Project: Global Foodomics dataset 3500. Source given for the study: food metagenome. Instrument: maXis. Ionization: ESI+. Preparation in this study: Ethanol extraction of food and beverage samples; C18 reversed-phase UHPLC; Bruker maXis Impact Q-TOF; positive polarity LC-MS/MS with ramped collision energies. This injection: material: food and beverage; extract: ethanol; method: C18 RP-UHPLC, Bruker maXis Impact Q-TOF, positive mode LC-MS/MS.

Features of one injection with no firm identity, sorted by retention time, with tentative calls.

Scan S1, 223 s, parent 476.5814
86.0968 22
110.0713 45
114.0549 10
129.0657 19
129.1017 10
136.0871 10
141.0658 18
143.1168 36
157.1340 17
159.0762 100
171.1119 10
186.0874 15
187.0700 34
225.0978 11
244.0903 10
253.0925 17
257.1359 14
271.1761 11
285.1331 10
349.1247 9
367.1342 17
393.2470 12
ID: Fragments with one fitting formula: 159.0762 C6H11N2O3+, 129.0657 C5H9N2O2+, 114.0549 C5H8NO2+, 86.0968 C5H12N+. Commonly read as 86.0968 (leucine or isoleucine immonium), though other structures fit. Formula: undetermined. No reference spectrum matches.

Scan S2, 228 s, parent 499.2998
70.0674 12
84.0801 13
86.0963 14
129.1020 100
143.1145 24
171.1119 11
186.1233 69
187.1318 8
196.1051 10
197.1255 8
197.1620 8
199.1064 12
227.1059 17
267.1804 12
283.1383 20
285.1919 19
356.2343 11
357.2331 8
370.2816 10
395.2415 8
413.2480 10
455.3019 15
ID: Fragments with one fitting formula: 129.1020 C6H13N2O+, 86.0963 C5H12N+, 84.0801 C5H10N+. Formula: undetermined. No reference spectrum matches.

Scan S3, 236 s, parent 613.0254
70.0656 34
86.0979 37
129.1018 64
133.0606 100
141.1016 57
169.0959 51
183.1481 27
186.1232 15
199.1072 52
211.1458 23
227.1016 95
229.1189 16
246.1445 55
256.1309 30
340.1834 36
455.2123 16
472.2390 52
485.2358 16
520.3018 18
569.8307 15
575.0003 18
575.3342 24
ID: Fragments with one fitting formula: 129.1018 C6H13N2O+, 70.0656 C4H8N+. Commonly read as 70.0656 (proline immonium), though other structures fit. Formula: undetermined. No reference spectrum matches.

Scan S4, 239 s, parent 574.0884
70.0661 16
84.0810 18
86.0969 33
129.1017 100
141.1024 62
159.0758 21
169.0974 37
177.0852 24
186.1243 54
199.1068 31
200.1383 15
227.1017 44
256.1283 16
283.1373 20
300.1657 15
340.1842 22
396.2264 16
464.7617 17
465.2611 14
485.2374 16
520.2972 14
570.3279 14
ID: Fragments with one fitting formula: 159.0758 C6H11N2O3+, 141.1024 C7H13N2O+, 86.0969 C5H12N+, 84.0810 C5H10N+. Commonly read as 86.0969 (leucine or isoleucine immonium), 84.0810 (lysine or pipecolate immonium), though other structures fit. Formula: undetermined. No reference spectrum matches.

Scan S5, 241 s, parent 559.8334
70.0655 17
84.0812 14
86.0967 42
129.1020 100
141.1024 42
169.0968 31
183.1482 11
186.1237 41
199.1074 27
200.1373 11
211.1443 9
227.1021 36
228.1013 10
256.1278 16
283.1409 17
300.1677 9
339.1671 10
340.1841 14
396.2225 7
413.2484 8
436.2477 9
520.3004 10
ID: Fragments with one fitting formula: 169.0968 C8H13N2O2+, 141.1024 C7H13N2O+, 129.1020 C6H13N2O+, 86.0967 C5H12N+, 84.0812 C5H10N+, 70.0655 C4H8N+. Commonly read as 86.0967 (leucine or isoleucine immonium), 70.0655 (proline immonium), though other structures fit. Formula: undetermined. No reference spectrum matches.

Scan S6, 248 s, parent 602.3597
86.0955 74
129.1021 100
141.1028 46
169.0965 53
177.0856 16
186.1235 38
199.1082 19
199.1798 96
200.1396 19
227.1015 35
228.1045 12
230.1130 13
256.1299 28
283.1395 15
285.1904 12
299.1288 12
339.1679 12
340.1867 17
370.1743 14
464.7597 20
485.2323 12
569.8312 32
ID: Fragments with one fitting formula: 129.1021 C6H13N2O+, 86.0955 C5H12N+. Commonly read as 86.0955 (leucine or isoleucine immonium), though other structures fit. Formula: undetermined. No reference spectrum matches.

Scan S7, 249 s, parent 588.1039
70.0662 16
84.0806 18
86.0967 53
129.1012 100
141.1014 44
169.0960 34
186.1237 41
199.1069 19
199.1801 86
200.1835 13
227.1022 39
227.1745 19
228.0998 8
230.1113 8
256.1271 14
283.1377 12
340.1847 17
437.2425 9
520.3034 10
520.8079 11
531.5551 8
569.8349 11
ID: Fragments with one fitting formula: 86.0967 C5H12N+, 84.0806 C5H10N+. Commonly read as 86.0967 (leucine or isoleucine immonium), 84.0806 (lysine or pipecolate immonium), though other structures fit. Tentative formulas, best first: C18H27N3O17P+ (score 0.11, explains 77%). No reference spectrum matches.

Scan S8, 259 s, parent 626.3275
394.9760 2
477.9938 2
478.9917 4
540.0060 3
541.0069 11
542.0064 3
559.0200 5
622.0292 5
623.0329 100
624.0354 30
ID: Tentative composition C31H44N7O7+. Much of the strong signal is not assigned to this ion.

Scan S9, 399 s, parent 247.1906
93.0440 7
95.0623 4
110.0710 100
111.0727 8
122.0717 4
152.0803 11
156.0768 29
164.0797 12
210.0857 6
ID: Fragments with one fitting formula: 110.0710 C5H8N3+, 93.0440 C5H5N2+. Commonly read as 110.0710 (histidine immonium), though other structures fit. Formula: undetermined. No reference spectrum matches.

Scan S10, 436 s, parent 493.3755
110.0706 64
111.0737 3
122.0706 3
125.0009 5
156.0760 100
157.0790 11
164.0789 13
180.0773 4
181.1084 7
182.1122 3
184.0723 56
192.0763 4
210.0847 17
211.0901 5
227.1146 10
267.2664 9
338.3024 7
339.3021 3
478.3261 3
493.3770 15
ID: Fragments with one fitting formula: 156.0760 C6H10N3O2+, 110.0706 C5H8N3+. Commonly read as 110.0706 (histidine immonium), though other structures fit. Formula: undetermined. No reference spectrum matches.

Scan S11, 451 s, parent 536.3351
71.0507 4
95.0838 4
99.0446 18 C5H7O2+
129.0524 7
142.0877 3
149.1302 4
155.0091 19 C3H8O5P+
173.0805 100 C8H13O4+
174.0833 8
179.0460 4 C6H12O4P+
184.0719 13
253.0475 4
266.2855 20
267.2850 6
279.2690 14
364.2582 20 C18H39NO4P+
392.3193 5
395.3113 3
ID: C26H51NO8P+; most likely C26H50NO8P as [M+H]+. No structure assigned. Likely class: Glycerophospholipids.

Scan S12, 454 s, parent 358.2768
87.0267 8 C4H7S+
88.0214 7 C3H6NS+
95.0861 8 C7H11+
97.1025 8
102.0566 7
113.0408 6 C6H9S+
134.0250 12
240.2677 40 C16H34N+
266.2849 34
269.2274 10 C17H33S+ loss of C3H7NO2
271.2439 27 C17H35S+ loss of C3H5NO2
278.2811 7
295.2473 6
296.2412 31 C18H34NS+ loss of C2H6O2
297.2461 9
312.2712 100 C19H38NS+ loss of CH2O2
313.2759 23
314.2486 14 C18H36NOS+ loss of C2H4O
340.2649 9 C20H38NOS+ loss of H2O
341.2492 7 C20H37O2S+ loss of NH3
342.2470 23
358.2770 94 C20H40NO2S+ precursor
ID: C20H40NO2S+; most likely C20H39NO2S as [M+H]+. No structure assigned. Likely class: Carboxylic acids and derivatives.
Chance of each structure for C20H39NO2S [M+H]+: CCCCCCCCCCCCCCCC1NC(C(=O)O)CCS1 (in silico): 0.18; none of these: 0.82

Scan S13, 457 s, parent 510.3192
88.0388 11 C3H6NO2+
95.0826 4
98.9831 15 H4O4P+
104.1084 3
155.0087 75
184.0724 26
278.2791 5
292.2993 38 C20H38N+
293.3053 5
294.3143 9 C20H40N+
338.3044 100 C21H40NO2+
339.3110 21
340.3108 3
341.3049 8 C21H41O3+
356.3133 13 C21H42NO3+
357.3210 3
367.3156 10
ID: C24H49NO8P+; most likely C24H48NO8P as [M+H]+. No structure assigned.
Chance of each structure for C24H48NO8P [M+H]+: CCCCCCCCC=CCCCCCCCCNC(COP(=O)(O)OCC(O)CO)C(=O)O: 0.48; none of these: 0.52

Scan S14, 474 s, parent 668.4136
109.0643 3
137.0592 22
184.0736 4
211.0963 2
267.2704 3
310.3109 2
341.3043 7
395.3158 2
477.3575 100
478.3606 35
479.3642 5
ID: Tentative formulas, best first: C37H59NNaO8+ (score 0.29, explains 92%). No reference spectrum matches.

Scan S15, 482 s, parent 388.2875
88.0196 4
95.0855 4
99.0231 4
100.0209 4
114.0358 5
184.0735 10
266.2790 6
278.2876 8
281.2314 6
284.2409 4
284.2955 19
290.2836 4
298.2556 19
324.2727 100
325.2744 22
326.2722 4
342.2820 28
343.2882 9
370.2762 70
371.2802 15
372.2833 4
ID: Precursor loses H2O to 370.2762, CH2O2 to 342.2820. Formula: undetermined. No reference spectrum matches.

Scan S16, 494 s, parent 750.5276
95.0845 6 C7H11+
109.0993 6
121.1011 8 C9H13+
133.1004 6 C10H13+
135.1151 5
173.1167 5 C9H17O3+
184.0726 98
185.0758 18
229.1419 23 C12H21O4+
266.2837 9 C18H36N+
277.2127 8
279.2675 23 C19H35O+
351.2509 14 C21H35O4+
361.2720 5 C23H37O3+
363.2883 14 C23H39O3+
364.2607 27
369.2629 7 C21H37O5+
389.3045 100 C25H41O3+
390.3093 23
577.5197 9 C37H69O4+
592.3994 5
611.5391 12
ID: Tentative composition C39H77NO10P+.

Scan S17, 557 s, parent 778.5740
124.9990 2
146.9813 4
184.0728 100
185.0764 6
307.2989 4
387.2889 21 C25H39O3+
388.2912 6
389.3047 13 C25H41O3+
390.3081 3
392.2925 5
617.5142 2
723.4930 2
775.5657 3
776.5774 2
ID: Tentative composition C45H81NO7P+.

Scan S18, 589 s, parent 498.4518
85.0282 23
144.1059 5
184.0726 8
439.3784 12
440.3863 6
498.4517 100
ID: Precursor loses C3H9N to 439.3784. Fragments with one fitting formula: 85.0282 C4H5O2+. Formula: undetermined. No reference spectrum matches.

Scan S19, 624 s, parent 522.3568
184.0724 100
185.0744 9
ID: Ion formula C26H53NO7P+; adduct and structure open. Likely class: Glycerophospholipids.

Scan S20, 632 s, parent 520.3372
86.0971 7 C5H12N+
125.0014 6
184.0728 100
185.0737 6
ID: Likely the lipid LPC 18:2 (C26H50NO7P, [M+H]+).

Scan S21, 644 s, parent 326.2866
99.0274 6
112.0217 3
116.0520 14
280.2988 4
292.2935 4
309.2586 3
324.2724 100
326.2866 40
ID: Tentative formulas, best first: C20H40NS+ (score 0.15, explains 81%). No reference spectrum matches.

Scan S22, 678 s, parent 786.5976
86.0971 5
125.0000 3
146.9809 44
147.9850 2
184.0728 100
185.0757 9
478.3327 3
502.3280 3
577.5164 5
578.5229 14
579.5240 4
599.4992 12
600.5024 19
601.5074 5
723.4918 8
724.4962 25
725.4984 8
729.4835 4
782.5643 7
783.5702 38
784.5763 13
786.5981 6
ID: Ion formula C44H85NO8P+; adduct and structure open.
